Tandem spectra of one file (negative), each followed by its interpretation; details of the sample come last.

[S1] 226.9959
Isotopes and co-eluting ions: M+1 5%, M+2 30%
57.0335 <170> (C3H5O- (loss of C3H3ClO6))
71.0127 <64> (C3H3O2- (loss of C3H5ClO5))
73.0284 <37>
83.0127 <65> (C4H3O2- (loss of C2H5ClO5))
85.0285 <159> (C4H5O2- (loss of C2H3ClO5))
99.0077 <999> (C4H3O3- (loss of C2H5ClO4))
101.0232 <30>
111.0077 <420> (C5H3O3- (loss of CH5ClO4))
112.9870 <519> (C4HO4- (loss of C2H7ClO3))
129.0183 <255> (C5H5O4- (loss of CH3ClO3))
142.9976 <74> (C5H3O5- (loss of CH5ClO2))
173.0084 <371> (C6H5O6- (loss of H3ClO))
191.0190 <53> (C6H7O7- (loss of HCl))
226.9957 <83> (precursor)
Annotation: C6H8ClO7-; most likely C6H9ClO7 as [M-H]-. No structure assigned. Estimated probability 0.81. Observed at 9.7 min. Energy setting: 30.
Chance of each structure: 8% O=C1OC(C(O)CO)C2(O)OC12O as [M+Cl]-; 7% 5-[(1S)-1,2-dihydroxyethyl]-4-hydroperoxyoxolane-2,3-dione, O=C1OC(C(O)CO)C(OO)C1=O as [M+Cl]-; 6% 5-[(1S)-1,2-dihydroxyethyl]-3,3-dihydroxyoxolane-2,4-dione, O=C1OC(C(O)CO)C(=O)C1(O)O as [M+Cl]-; 4% O=C(O)C(O)C(O)C(Cl)C(O)C(=O)O as [M-H]- (in silico); 75% something else

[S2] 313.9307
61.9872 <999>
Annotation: Reads as inorganic or metal-containing ion. Estimated probability 0.80. Observed at 9.7 min. Energy setting: 30.

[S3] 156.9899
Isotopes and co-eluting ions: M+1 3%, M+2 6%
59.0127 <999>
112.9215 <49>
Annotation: Losses from the precursor: H3PO4 to 59.0127. Observed at 9.7 min. Energy setting: 30.

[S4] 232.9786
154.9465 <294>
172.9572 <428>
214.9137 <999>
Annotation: Reads as inorganic or metal-containing ion. Estimated probability 0.80. The spectrum may be mixed. Observed at 9.7 min. Energy setting: 30.

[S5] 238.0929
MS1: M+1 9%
59.0128 <897> (C2H3O2- (loss of C6H13NO5))
61.9873 <999>
63.9916 <120>
195.9811 <42>
Annotation: Ion formula C8H16NO7-; adduct and structure open. A better scan would help confirm this. Estimated probability 0.97. Observed at 9.7 min. Energy setting: 30.

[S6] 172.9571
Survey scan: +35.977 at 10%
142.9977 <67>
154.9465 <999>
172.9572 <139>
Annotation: Reads as inorganic or metal-containing ion. Estimated probability 0.80. Observed at 9.7 min. Energy setting: 30.

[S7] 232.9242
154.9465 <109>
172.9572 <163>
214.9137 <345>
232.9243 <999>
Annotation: Reads as inorganic or metal-containing ion. Estimated probability 0.80. Observed at 9.8 min. Energy setting: 30.

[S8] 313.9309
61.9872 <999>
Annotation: Reads as inorganic or metal-containing ion. Estimated probability 0.80. Observed at 9.8 min. Energy setting: 30.

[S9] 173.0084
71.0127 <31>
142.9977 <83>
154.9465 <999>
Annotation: Ion formula C6H5O6-; adduct and structure open. A better scan would help confirm this. Much of the strong signal is not assigned to this ion. The spectrum may be mixed. Observed at 9.8 min. Energy setting: 30.

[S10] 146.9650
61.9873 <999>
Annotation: Reads as inorganic or metal-containing ion. Estimated probability 0.65. Observed at 9.8 min. Energy setting: 30.

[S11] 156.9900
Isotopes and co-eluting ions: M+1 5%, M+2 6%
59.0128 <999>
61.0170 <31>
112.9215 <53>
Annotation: Losses from the precursor: H3PO4 to 59.0128. Observed at 9.8 min. Energy setting: 30.

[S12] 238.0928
59.0128 <185> (C2H3O2- (loss of C6H13NO5))
61.9873 <266>
63.9915 <41>
71.0128 <64> (C3H3O2- (loss of C5H13NO5))
115.0027 <278> (C4H3O4- (loss of C4H13NO3))
175.0240 <999> (C6H7O6- (loss of C2H9NO))
Annotation: Best ion formula, uncertain: C8H16NO7-. A better scan would help confirm this. Estimated probability 0.74. The spectrum may be mixed. Observed at 9.8 min. Energy setting: 30.

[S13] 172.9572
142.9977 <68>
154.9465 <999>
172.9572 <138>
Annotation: Reads as inorganic or metal-containing ion. Estimated probability 0.80. Observed at 9.8 min. Energy setting: 30.

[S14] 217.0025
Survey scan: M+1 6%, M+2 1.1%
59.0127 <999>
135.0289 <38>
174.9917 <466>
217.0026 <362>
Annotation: Candidate ion formulas, none certain: C4H11O6P2- 0.19. Losses from the precursor: C2H2O to 174.9917. Observed at 9.8 min. Energy setting: 30.

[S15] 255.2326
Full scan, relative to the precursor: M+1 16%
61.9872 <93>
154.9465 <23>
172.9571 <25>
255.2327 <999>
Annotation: Ion formula C16H31O2-; adduct and structure open. Observed at 9.8 min. Energy setting: 30.

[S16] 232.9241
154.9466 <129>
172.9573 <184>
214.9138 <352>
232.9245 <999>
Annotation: Reads as inorganic or metal-containing ion. Estimated probability 0.80. Observed at 9.8 min. Energy setting: 30.

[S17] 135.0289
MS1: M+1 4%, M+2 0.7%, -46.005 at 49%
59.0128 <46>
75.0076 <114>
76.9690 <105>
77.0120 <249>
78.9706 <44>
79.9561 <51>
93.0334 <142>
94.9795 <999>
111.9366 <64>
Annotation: Losses from the precursor: C2H4O2 to 75.0076. Observed at 9.8 min. Energy setting: 30.

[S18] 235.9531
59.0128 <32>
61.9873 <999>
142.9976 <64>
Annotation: Reads as inorganic or metal-containing ion. A better scan would help confirm this. Estimated probability 0.78. The spectrum may be mixed. Observed at 9.8 min. Energy setting: 30.

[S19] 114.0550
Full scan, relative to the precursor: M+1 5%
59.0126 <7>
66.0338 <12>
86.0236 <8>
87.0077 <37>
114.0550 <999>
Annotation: C5H8NO2-; most likely C5H9NO2 as [M-H]-. No structure assigned. Observed at 9.8 min. Energy setting: 30.

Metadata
Organism or sample type: Mus musculus
Instrument: Thermo Q Exactive HF-X Orbitrap
Study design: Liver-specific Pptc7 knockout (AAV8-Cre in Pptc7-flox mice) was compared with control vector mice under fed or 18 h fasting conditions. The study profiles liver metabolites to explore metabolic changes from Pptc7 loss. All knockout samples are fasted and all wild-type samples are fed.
This injection: extract: acetonitrile/methanol/water 4/4/2; method: HILIC negative mode; material: Liver; genotype: hepatic Pptc7 knockout; treatment: fasting 18 h
Project: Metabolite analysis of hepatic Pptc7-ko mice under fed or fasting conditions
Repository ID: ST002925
